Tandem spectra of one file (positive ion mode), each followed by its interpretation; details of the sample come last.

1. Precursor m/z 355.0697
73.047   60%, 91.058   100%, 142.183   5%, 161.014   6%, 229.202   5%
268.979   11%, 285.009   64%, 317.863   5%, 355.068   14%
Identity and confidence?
Likely siloxane background ion. RT 15.0 min.

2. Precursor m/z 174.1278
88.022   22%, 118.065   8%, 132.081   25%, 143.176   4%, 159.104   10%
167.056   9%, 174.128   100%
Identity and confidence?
[M+H]+ of C12H15N, probably 2,2,4-Trimethyl-1,2-dihydroquinoline, CC1=CC(C)(C)Nc2ccccc21. RT 15.0 min.
Peak formulas, by exact mass: m/z 118.065 C8H8N+ | m/z 132.081 C9H10N+ | m/z 159.104 C11H13N+• | m/z 174.128 C12H16N+ precursor
Possible structures for C12H15N [M+H]+ (probability): 2,2,4-Trimethyl-1,2-dihydroquinoline, CC1=CC(C)(C)Nc2ccccc21 0.70 | other 0.30

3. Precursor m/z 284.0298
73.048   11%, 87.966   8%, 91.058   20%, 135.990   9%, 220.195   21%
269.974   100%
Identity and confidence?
Likely inorganic or metal-containing ion. This scan alone may not settle the call. RT 15.0 min.

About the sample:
Source given for the study: environmental samples
Instrument: Q Exactive
This injection: method: LC-MS/MS positive mode, Q Exactive; material: seawater dissolved organic matter (PPL extract); setting: shipboard incubation experiment
Data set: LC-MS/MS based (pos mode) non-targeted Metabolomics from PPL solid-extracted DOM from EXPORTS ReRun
